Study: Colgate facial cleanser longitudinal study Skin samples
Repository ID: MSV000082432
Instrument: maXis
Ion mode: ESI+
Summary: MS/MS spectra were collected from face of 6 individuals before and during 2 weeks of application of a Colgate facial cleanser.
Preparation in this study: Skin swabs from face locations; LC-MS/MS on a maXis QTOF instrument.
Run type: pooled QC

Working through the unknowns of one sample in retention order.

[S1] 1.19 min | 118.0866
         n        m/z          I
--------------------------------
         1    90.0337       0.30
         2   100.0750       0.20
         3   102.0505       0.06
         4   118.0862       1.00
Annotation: Best ion formula, uncertain: C5H12NO2+.

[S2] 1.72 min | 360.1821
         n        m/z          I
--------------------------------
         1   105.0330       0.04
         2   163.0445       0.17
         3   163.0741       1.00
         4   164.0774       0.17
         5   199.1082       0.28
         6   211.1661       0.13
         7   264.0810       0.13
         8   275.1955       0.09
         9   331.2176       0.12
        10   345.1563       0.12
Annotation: [M+NH4]+ of C20H22O5; best candidate, uncertain: Di(propylene glycol) dibenzoate, CC(COCC(C)OC(=O)c1ccccc1)OC(=O)c1ccccc1. A better scan would help confirm this.
Annotated peaks: m/z 163.0741 C10H11O2+
Structure candidates for C20H22O5 [M+NH4]+, most likely first: Di(propylene glycol) dibenzoate, CC(COCC(C)OC(=O)c1ccccc1)OC(=O)c1ccccc1 (55%) | 2-(2-benzoyloxypropoxy)propyl benzoate, CC(COC(=O)c1ccccc1)OCC(C)OC(=O)c1ccccc1 (9%) | 2-(1-benzoyloxypropan-2-yloxy)propyl benzoate, CC(COC(=O)c1ccccc1)OC(C)COC(=O)c1ccccc1 (4%) | 3-(3-benzoyloxypropoxy)propyl benzoate, O=C(OCCCOCCCOC(=O)c1ccccc1)c1ccccc1 (3%) | something else (29%)

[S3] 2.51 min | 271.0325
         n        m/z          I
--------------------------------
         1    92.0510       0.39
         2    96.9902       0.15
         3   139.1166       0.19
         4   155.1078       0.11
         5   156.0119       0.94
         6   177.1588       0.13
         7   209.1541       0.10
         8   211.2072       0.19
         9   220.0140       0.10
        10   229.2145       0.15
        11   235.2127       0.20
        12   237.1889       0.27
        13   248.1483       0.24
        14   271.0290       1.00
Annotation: Likely sulfamethizole, Cc1nnc(NS(=O)(=O)c2ccc(N)cc2)s1 (C9H10N4O2S2, [M+H]+).

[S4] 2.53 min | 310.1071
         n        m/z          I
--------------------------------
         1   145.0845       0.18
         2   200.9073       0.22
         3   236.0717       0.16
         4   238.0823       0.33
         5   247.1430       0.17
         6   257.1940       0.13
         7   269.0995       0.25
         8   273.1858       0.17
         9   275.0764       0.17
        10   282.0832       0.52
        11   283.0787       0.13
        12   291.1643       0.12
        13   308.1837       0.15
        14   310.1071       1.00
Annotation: Best ion formula, uncertain: C18H16NO4+. A better scan would help confirm this. Much of the strong signal is not assigned to this ion.

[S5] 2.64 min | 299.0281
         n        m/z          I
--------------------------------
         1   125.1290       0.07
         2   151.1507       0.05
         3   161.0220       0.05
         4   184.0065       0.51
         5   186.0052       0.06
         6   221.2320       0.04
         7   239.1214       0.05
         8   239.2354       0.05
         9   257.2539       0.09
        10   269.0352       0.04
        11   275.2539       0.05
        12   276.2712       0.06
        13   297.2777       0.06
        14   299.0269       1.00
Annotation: Ion C10H11N4O3S2+, likely [M+H]+ of C10H10N4O3S2; structure open. A better scan would help confirm this.
Annotated peaks: m/z 184.0065 C7H6NO3S+ | m/z 186.0052 C7H8NOS2+ | m/z 299.0269 C10H11N4O3S2+ precursor

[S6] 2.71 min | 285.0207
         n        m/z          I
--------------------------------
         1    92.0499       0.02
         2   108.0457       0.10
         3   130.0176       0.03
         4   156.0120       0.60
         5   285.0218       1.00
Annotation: Likely Sulfachloropyridazine, Nc1ccc(S(=O)(=O)Nc2ccc(Cl)nn2)cc1 (C10H9ClN4O2S, [M+H]+).
Annotated peaks: m/z 156.0120 C6H6NO2S+ from *S(=O)(=O)c1ccc(N)cc1 | m/z 285.0218 C10H10ClN4O2S+ precursor
Structure candidates for C10H9ClN4O2S [M+H]+, most likely first: Sulfachloropyridazine, Nc1ccc(S(=O)(=O)Nc2ccc(Cl)nn2)cc1 (90%) | Sulfaclozine, Nc1ccc(S(=O)(=O)Nc2cncc(Cl)n2)cc1 (4%) | something else (6%)

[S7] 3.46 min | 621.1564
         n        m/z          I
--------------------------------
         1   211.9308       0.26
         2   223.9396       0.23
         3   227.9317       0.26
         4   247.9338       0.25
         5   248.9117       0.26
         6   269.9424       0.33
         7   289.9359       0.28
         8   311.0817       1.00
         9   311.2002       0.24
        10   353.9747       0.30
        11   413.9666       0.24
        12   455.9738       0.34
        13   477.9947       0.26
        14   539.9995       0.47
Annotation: Ion formula C24H29N8O8S2+; adduct and structure open. A better scan would help confirm this.
Annotated peaks: m/z 211.9308 C3H2NO6S2+

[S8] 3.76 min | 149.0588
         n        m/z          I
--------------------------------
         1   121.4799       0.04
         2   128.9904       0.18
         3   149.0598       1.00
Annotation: Best ion formula, uncertain: C9H9O2+. Possibly formed in the source.

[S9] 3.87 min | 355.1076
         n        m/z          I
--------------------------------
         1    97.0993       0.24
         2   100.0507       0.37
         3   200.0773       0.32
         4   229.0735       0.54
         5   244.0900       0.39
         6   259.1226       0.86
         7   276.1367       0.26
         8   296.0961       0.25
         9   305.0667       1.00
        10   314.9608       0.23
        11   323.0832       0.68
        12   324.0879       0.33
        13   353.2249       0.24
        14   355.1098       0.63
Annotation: Ion formula C14H19N4O5S+; adduct and structure open. A better scan would help confirm this.

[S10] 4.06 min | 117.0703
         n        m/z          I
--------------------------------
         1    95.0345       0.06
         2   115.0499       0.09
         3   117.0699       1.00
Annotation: Best ion formula, uncertain: C9H9+. Possibly formed in the source.

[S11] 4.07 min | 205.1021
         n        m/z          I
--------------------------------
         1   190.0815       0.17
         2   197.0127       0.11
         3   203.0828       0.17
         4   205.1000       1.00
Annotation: Best ion formula, uncertain: C16H13+. Possibly formed in the source.

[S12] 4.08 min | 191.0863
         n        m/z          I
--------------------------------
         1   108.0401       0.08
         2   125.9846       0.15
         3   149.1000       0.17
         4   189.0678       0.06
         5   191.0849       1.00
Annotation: Best ion formula, uncertain: C15H11+. Possibly formed in the source.

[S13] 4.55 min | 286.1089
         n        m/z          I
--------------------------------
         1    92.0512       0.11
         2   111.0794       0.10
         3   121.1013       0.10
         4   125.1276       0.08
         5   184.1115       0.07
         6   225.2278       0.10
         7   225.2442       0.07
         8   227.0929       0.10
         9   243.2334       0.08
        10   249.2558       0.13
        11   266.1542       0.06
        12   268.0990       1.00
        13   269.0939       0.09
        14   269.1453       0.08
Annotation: Best ion formula, uncertain: C16H16NO4+. A better scan would help confirm this.

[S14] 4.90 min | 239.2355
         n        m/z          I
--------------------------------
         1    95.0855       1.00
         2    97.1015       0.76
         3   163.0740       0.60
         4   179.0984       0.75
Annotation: Ion C16H31O+, likely [M+H]+ of C16H30O; structure open.
Annotated peaks: m/z 95.0855 C7H11+ | m/z 97.1015 C7H13+
Structure candidates for C16H30O [M+H]+, most likely first: Muscone, CC1CCCCCCCCCCCCC(=O)C1 (38%) | something else (62%)

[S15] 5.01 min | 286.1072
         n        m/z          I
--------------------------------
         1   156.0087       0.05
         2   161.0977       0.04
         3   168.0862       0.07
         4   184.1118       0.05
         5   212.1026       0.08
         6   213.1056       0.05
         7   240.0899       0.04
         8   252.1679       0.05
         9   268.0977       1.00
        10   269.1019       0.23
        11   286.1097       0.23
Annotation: [M+H]+ of C16H15NO4; best candidate, uncertain: Coumarin 343, O=C(O)c1cc2cc3c4c(c2oc1=O)CCCN4CCC3.
Annotated peaks: m/z 184.1118 C13H14N+ | m/z 268.0977 C16H14NO3+ (H2O lost) | m/z 286.1097 C16H16NO4+ precursor
Structure candidates for C16H15NO4 [M+H]+, most likely first: Coumarin 343, O=C(O)c1cc2cc3c4c(c2oc1=O)CCCN4CCC3 (52%) | something else (48%)

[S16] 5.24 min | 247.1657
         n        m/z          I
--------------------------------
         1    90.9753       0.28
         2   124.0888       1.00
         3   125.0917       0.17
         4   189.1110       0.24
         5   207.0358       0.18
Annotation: Best ion formula, uncertain: C12H19N6+. This spectrum alone may not be enough to confirm it. Much of the strong signal is not assigned to this ion.

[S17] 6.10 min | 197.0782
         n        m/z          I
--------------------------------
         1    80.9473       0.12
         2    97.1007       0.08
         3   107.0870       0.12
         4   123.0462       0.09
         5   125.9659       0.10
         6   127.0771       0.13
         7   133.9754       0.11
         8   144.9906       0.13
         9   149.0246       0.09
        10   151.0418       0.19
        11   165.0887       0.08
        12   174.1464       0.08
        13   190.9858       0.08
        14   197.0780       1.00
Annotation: Best ion formula, uncertain: C8H14NaO4+.

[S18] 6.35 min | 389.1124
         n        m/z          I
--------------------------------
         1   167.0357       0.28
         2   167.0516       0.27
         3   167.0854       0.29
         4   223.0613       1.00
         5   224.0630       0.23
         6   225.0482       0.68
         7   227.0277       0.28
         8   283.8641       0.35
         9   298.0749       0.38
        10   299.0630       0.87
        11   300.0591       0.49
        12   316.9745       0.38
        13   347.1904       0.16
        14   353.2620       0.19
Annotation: Best ion formula, uncertain: C22H17N2O5+.

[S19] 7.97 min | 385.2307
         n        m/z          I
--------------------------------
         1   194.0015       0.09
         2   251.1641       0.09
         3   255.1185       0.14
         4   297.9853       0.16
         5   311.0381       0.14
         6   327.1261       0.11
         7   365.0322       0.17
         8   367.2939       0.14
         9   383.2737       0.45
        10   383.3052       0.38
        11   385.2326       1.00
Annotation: Best ion formula, uncertain: C22H34NaO4+. Another ion of the same compound would help confirm this. Much of the strong signal is not assigned to this ion.

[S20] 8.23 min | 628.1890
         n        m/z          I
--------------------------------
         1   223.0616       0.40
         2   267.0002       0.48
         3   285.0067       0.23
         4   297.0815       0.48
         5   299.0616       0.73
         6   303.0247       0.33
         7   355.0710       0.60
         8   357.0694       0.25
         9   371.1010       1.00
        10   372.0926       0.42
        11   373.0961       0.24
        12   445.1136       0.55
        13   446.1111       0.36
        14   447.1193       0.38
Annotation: Best ion formula, uncertain: C27H34NO16+.
Annotated peaks: m/z 285.0067 C7H9O12+ | m/z 297.0815 C10H17O10+ | m/z 299.0616 C9H15O11+ | m/z 355.0710 C8H19O15+ | m/z 372.0926 C15H18NO10+ | m/z 373.0961 C12H21O13+ | m/z 445.1136 C22H21O10+

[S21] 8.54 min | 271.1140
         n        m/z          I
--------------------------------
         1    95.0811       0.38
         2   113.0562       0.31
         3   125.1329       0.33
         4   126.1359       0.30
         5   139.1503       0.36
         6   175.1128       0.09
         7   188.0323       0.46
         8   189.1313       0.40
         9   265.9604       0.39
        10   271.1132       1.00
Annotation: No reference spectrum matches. No confident formula. Precursor loses C6H8O6 to 95.0811.

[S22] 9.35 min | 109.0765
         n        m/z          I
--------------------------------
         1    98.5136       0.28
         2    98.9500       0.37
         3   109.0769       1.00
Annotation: Best ion formula, uncertain: C6H9N2+. A better scan would help confirm this.

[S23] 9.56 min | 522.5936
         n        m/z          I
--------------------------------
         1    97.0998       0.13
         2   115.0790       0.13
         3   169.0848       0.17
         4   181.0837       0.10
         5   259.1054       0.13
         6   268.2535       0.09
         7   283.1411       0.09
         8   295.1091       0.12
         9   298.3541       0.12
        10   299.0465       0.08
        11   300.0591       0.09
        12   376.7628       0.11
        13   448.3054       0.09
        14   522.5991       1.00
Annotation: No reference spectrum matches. No confident formula. By mass alone: 97.0998 C7H13+.
